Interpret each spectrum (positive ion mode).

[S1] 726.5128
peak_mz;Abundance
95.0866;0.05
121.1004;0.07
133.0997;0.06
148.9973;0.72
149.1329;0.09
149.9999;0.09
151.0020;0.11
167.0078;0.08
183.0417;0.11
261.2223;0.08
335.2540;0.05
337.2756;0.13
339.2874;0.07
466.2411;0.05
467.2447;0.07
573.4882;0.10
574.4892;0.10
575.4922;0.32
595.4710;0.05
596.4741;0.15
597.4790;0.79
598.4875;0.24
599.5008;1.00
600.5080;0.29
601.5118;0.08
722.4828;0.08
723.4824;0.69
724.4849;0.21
Low-mass fragments fit 149.1329 C11H17+, 121.1004 C9H13+. It comes off at 749 s.

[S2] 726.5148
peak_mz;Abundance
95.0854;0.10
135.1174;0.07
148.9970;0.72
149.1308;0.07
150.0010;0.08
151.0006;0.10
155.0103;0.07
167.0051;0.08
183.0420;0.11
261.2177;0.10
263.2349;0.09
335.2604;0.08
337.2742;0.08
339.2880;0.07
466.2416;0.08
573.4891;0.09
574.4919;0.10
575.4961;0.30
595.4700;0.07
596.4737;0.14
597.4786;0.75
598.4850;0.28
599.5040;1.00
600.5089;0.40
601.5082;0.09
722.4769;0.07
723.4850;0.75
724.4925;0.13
Low-mass fragments fit 135.1174 C10H15+, 95.0854 C7H11+. It comes off at 750 s.

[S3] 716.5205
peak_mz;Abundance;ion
95.0846;0.03;
148.9974;1.00;
167.0067;0.09;
239.2376;0.05;C16H31O+
261.2245;0.03;
443.2519;0.05;
465.2383;0.16;
573.4885;0.73;C37H65O4+
574.4905;0.18;
595.4689;0.80;C32H68O7P+
596.4761;0.05;
613.4803;0.03;
Ion formula probably C39H75NO8P+. Estimated probability 0.76. It comes off at 751 s.
Candidates for C39H71O8P [M+NH4]+, with the chance of each: CCC=CCC=CCC=CCCCCCCCC(=O)OC(COC(=O)CCCCCCCCCCCCCCC)COP(=O)(O)OCC, p=0.30 | not listed, p=0.70

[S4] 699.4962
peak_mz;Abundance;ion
95.0863;0.04;
109.1005;0.04;
121.1012;0.05;C9H13+
135.1173;0.05;C10H15+
183.0420;0.09;C5H12O5P+
239.2366;0.07;C16H31O+
261.2213;0.09;C18H29O+
313.2745;0.13;C19H37O3+
317.2473;0.05;C21H33O2+
335.2585;0.06;C21H35O3+
573.4876;1.00;C37H65O4+
574.4910;0.42;
575.4942;0.08;
[M+H]+ of C39H71O8P; a weak lead is CCC=CCC=CCC=CCCCCCCCC(=O)OC(COC(=O)CCCCCCCCCCCCCCC)COP(=O)(O)OCC or something close to it. Likely class: Glycerophospholipids. Estimated probability 0.68. It comes off at 758 s.
Candidates for C39H71O8P [M+H]+, with the chance of each: CCC=CCC=CCC=CCCCCCCCC(=O)OC(COC(=O)CCCCCCCCCCCCCCC)COP(=O)(O)OCC, p=0.68 | CCC=CCC=CCC=CCCCCCCCC(=O)OCC(COP(=O)(O)OCC)OC(=O)CCCCCCCCCCCCCCC (in silico), p=0.04 | not listed, p=0.28

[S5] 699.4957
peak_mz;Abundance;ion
121.1008;0.04;
135.1176;0.04;
183.0413;0.09;C5H12O5P+
239.2363;0.07;C16H31O+
261.2215;0.10;C18H29O+
313.2737;0.12;C19H37O3+
317.2474;0.04;C21H33O2+
335.2583;0.06;C21H35O3+
573.4879;1.00;C37H65O4+
574.4909;0.43;
575.4941;0.08;
[M+H]+ of C39H71O8P; a weak lead is CCC=CCC=CCC=CCCCCCCCC(=O)OC(COC(=O)CCCCCCCCCCCCCCC)COP(=O)(O)OCC or something close to it. Estimated probability 0.68. It comes off at 759 s.
Candidates for C39H71O8P [M+H]+, with the chance of each: CCC=CCC=CCC=CCCCCCCCC(=O)OC(COC(=O)CCCCCCCCCCCCCCC)COP(=O)(O)OCC, p=0.68 | CCC=CCC=CCC=CCCCCCCCC(=O)OCC(COP(=O)(O)OCC)OC(=O)CCCCCCCCCCCCCCC (in silico), p=0.04 | not listed, p=0.28

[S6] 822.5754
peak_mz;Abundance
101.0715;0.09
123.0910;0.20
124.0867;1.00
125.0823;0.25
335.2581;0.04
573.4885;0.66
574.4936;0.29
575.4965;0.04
Low-mass fragments fit 124.0867 C6H10N3+, 123.0910 C7H11N2+, 101.0715 C4H9N2O+. It comes off at 761 s.

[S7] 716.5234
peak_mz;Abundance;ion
121.0999;0.03;
148.9972;1.00;
167.0086;0.07;
183.0414;0.03;
239.2343;0.04;
261.2217;0.03;
443.2517;0.05;
461.2652;0.04;C23H42O7P+
465.2368;0.12;
573.4884;0.69;C37H65O4+
574.4927;0.20;
575.4909;0.04;
595.4697;0.85;C32H68O7P+
596.4758;0.06;
613.4808;0.06;
Ion formula probably C39H75NO8P+. Estimated probability 0.76. It comes off at 765 s.
Candidates for C39H71O8P [M+NH4]+, with the chance of each: CCC=CCC=CCC=CCCCCCCCC(=O)OC(COC(=O)CCCCCCCCCCCCCCC)COP(=O)(O)OCC, p=0.30 | not listed, p=0.70

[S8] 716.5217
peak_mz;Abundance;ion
148.9970;1.00;
167.0078;0.06;
239.2348;0.04;
443.2532;0.04;C23H40O6P+
465.2370;0.12;
573.4875;0.87;C37H65O4+
574.4899;0.20;
575.4980;0.04;
595.4685;0.83;C32H68O7P+
596.4725;0.06;
613.4796;0.05;
Ion formula probably C39H75NO8P+. Estimated probability 0.76. It comes off at 766 s.
Candidates for C39H71O8P [M+NH4]+, with the chance of each: CCC=CCC=CCC=CCCCCCCCC(=O)OC(COC(=O)CCCCCCCCCCCCCCC)COP(=O)(O)OCC, p=0.30 | not listed, p=0.70

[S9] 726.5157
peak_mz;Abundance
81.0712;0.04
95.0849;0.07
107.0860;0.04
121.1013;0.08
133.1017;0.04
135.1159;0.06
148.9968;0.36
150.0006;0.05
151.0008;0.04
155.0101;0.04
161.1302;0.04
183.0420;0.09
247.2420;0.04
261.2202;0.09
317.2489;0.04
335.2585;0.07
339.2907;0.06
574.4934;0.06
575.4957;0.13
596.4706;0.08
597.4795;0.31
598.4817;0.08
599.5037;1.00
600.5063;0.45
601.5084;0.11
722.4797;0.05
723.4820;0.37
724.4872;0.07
Ion formula probably C41H74O8P+. The selected precursor is its M+1 isotope peak. Estimated probability 0.56. It comes off at 769 s.

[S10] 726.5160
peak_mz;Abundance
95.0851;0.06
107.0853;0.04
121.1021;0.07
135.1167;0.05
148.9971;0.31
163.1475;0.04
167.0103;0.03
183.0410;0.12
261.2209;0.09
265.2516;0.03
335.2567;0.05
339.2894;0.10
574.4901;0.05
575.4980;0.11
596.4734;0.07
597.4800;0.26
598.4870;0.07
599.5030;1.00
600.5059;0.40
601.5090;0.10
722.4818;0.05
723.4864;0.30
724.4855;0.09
Ion formula probably C41H74O8P+. The selected precursor is its M+1 isotope peak. Estimated probability 0.58. It comes off at 770 s.

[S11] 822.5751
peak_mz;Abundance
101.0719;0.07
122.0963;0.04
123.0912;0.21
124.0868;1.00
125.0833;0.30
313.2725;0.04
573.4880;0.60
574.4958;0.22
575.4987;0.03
Low-mass fragments fit 124.0868 C6H10N3+, 123.0912 C7H11N2+. It comes off at 772 s.

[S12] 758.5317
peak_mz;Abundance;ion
183.0429;0.03;
225.0423;0.04;
239.2381;0.08;
313.2732;0.04;C19H37O3+
335.1519;0.07;
573.4882;1.00;C37H65O4+
574.4927;0.38;
575.4944;0.05;
635.3972;0.03;
755.4577;0.12;
756.4629;0.07;
Ion formula probably C41H77NO9P+. Estimated probability 0.59. It comes off at 772 s.

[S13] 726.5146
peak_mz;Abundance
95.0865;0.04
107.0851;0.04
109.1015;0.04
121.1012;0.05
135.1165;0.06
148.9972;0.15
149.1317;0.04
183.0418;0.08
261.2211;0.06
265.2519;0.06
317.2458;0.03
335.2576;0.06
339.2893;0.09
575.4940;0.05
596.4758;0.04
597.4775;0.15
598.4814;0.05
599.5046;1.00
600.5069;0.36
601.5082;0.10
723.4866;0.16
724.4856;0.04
[M+H]+ of C41H73O8P; a weak lead is CCC=CCC=CCC=CCCCCCC(=O)OC(COC(=O)CCCCCCCCCC=CCCCCCCCC)COP(=O)(O)OCC or something close to it. The selected precursor is its M+1 isotope peak. Estimated probability 0.51. It comes off at 778 s.

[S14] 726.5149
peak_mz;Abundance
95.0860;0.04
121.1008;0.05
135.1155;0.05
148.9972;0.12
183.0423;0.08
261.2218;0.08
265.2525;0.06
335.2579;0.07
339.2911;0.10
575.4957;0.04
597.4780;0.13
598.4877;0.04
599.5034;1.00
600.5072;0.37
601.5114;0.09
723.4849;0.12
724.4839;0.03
[M+H]+ of C41H73O8P; a weak lead is CCC=CCC=CCC=CCCCCCC(=O)OC(COC(=O)CCCCCCCCCC=CCCCCCCCC)COP(=O)(O)OCC or something close to it. The selected precursor is its M+1 isotope peak. Estimated probability 0.51. It comes off at 780 s.

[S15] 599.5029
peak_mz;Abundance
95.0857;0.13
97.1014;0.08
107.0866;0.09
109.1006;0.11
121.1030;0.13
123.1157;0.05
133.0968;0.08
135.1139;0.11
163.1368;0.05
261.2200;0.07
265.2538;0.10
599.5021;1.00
Ion formula probably C39H67O4+. It comes off at 780 s.

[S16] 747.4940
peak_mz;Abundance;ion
121.1007;0.04;C9H13+
135.1164;0.03;
148.9976;1.00;C2H7NaO4P+
167.0079;0.09;C2H9NaO5P+
265.2499;0.03;
313.2748;0.03;
335.2573;0.04;C21H35O3+
465.2372;0.12;C23H39NaO6P+
466.2409;0.03;
469.2686;0.04;C23H43NaO6P+
573.4904;0.29;
574.4904;0.15;
599.5033;0.29;C39H67O4+
600.5083;0.12;
601.5108;0.04;
619.4711;0.06;
621.4861;0.68;
622.4886;0.30;
623.4885;0.06;
639.4971;0.05;
744.4648;0.06;
745.4765;0.06;
747.4936;0.80;C41H73NaO8P+ precursor
[M+Na]+ of C41H73O8P; a weak lead is CCCCCC=CCC=CCCCCCCCC(=O)OCC(COP(=O)(O)OCC)OC(=O)CCCCCCCC=CCC=CCCCCC or something close to it. Likely class: Glycerophospholipids. Estimated probability 0.50. It comes off at 781 s.
Candidates for C41H73O8P [M+Na]+, with the chance of each: CCCCCC=CCC=CCCCCCCCC(=O)OCC(COP(=O)(O)OCC)OC(=O)CCCCCCCC=CCC=CCCCCC, p=0.50 | CCCC=CCC=CCCCCCCCC(=O)OCC(COP(=O)(O)OCC)OC(=O)CCCCCCCCCC=CCC=CCCCCC, p=0.07 | CCCCC=CCC=CCCCCCCCC(=O)OCC(COP(=O)(O)OCC)OC(=O)CCCCCCCC=CCC=CCCCCCC, p=0.03 | not listed, p=0.40

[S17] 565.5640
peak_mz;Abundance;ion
281.2952;0.22;C18H37N2+
282.2794;1.00;C18H36NO+
283.2826;0.15;
299.3048;0.30;C18H39N2O+
300.3058;0.03;
309.3278;0.12;
310.3100;0.92;C20H40NO+
311.3130;0.26;
327.3364;0.21;C20H43N2O+
328.3411;0.09;
565.5654;0.15;C36H73N2O2+ precursor
[M+H]+ of C36H72N2O2; a weak lead is N-[2-(hexadecanoylamino)ethyl]octadecanamide, CCCCCCCCCCCCCCCCCC(=O)NCCNC(=O)CCCCCCCCCCCCCCC or something close to it. Likely class: Fatty Acyls. Estimated probability 0.64. It comes off at 784 s.
Candidates for C36H72N2O2 [M+H]+, with the chance of each: N-[2-(hexadecanoylamino)ethyl]octadecanamide, CCCCCCCCCCCCCCCCCC(=O)NCCNC(=O)CCCCCCCCCCCCCCC, p=0.64 | not listed, p=0.36

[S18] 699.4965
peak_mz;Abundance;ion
95.0856;0.04;
109.1007;0.03;
121.1008;0.04;
135.1165;0.04;C10H15+
183.0418;0.10;C5H12O5P+
239.2378;0.06;C16H31O+
261.2215;0.10;C18H29O+
313.2742;0.12;C19H37O3+
317.2477;0.04;
335.2579;0.05;C21H35O3+
573.4879;1.00;C37H65O4+
574.4911;0.41;
575.4950;0.08;
[M+H]+ of C39H71O8P; a weak lead is CCC=CCC=CCC=CCCCCCCCC(=O)OC(COC(=O)CCCCCCCCCCCCCCC)COP(=O)(O)OCC or something close to it. Estimated probability 0.68. It comes off at 788 s.
Candidates for C39H71O8P [M+H]+, with the chance of each: CCC=CCC=CCC=CCCCCCCCC(=O)OC(COC(=O)CCCCCCCCCCCCCCC)COP(=O)(O)OCC, p=0.68 | CCC=CCC=CCC=CCCCCCCCC(=O)OCC(COP(=O)(O)OCC)OC(=O)CCCCCCCCCCCCCCC (in silico), p=0.04 | not listed, p=0.28

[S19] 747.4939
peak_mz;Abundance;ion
148.9972;1.00;C2H7NaO4P+
167.0074;0.07;C2H9NaO5P+
465.2378;0.11;
466.2422;0.04;
469.2704;0.04;
573.4877;0.19;C37H65O4+
574.4918;0.10;
597.4856;0.03;
599.5035;0.28;C39H67O4+
600.5082;0.12;
601.5086;0.04;
618.4576;0.03;
619.4694;0.06;
620.4741;0.03;
621.4854;0.71;
622.4889;0.29;
623.4946;0.06;
639.4971;0.04;
744.4629;0.04;
745.4781;0.07;
747.4938;0.88;C41H73NaO8P+ precursor
[M+Na]+ of C41H73O8P; a weak lead is CCCCCC=CCC=CCCCCCCCC(=O)OCC(COP(=O)(O)OCC)OC(=O)CCCCCCCC=CCC=CCCCCC or something close to it. Likely class: Glycerophospholipids. Estimated probability 0.50. It comes off at 788 s.
Candidates for C41H73O8P [M+Na]+, with the chance of each: CCCCCC=CCC=CCCCCCCCC(=O)OCC(COP(=O)(O)OCC)OC(=O)CCCCCCCC=CCC=CCCCCC, p=0.50 | CCCC=CCC=CCCCCCCCC(=O)OCC(COP(=O)(O)OCC)OC(=O)CCCCCCCCCC=CCC=CCCCCC, p=0.07 | CCCCC=CCC=CCCCCCCCC(=O)OCC(COP(=O)(O)OCC)OC(=O)CCCCCCCC=CCC=CCCCCCC, p=0.03 | not listed, p=0.40

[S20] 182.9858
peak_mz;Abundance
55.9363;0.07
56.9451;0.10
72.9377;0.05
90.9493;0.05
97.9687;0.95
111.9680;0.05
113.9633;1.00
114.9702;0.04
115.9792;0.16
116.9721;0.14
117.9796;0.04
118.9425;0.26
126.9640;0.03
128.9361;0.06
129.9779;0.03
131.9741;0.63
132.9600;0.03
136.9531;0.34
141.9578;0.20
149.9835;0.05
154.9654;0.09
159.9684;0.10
Likely inorganic or metal-containing ion. Estimated probability 0.80. It comes off at 805 s.

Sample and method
Source given for the study: food metagenome
Instrument: maXis
Run details: material: napa cabbage; method: dilution 1x
Study: GFOP - subsets - Qemistree
Tags: food, global foodomics
Accession: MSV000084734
